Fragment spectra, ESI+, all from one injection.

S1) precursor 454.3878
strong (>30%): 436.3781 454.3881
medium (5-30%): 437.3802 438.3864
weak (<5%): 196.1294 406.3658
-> Tentative composition C27H52NO4+. This scan alone may not settle the call. Observed at 365 s.
Peak assignments: 454.3881 precursor | 436.3781 C27H50NO3+ loss of H2O | 406.3658 C26H48NO2+ loss of CH4O2

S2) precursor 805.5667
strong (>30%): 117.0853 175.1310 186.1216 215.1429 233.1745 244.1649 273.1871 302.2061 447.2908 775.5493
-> Mass differences fit CH2O to 775.5493. No formula scored well. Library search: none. Observed at 370 s.

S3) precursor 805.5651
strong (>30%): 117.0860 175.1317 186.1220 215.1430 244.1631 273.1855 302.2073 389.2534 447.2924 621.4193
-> Tentative composition C46H79NO8P+. What was isolated is the M+1 isotope of that ion. Observed at 372 s.

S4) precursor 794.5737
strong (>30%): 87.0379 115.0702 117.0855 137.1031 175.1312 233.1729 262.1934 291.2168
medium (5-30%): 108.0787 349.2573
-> Tentative composition C43H82NNaO8P+. This ion alone may not settle the call. Observed at 372 s.

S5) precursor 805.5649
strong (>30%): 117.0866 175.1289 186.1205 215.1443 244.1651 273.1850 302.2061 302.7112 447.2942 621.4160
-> Tentatively the lipid PC 38:7 (C46H78NO8P, [M+H]+). What was isolated is the M+1 isotope of that ion. Observed at 373 s.

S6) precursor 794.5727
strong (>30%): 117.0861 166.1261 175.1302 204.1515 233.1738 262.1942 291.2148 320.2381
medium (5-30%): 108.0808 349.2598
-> Tentative composition C43H82NNaO8P+. This ion alone may not settle the call. Observed at 374 s.
Peak assignments: 320.2381 C23H30N+ | 291.2148 C15H31O5+ | 233.1738 C12H25O4+ | 175.1302 C9H19O3+ | 108.0808 C7H10N+

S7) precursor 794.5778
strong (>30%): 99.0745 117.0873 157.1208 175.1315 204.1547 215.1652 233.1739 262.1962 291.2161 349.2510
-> No formula scored well. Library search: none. Observed at 375 s.

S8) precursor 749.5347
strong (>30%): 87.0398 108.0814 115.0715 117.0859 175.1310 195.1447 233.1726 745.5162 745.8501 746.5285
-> By mass alone: 108.0814 C7H10N+. No formula scored well. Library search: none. Observed at 375 s.

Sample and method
Source: Homo sapiens
Instrument: maXis
Clinical group: healthy
Material: skin
Dataset: DrugMetabolism
MassIVE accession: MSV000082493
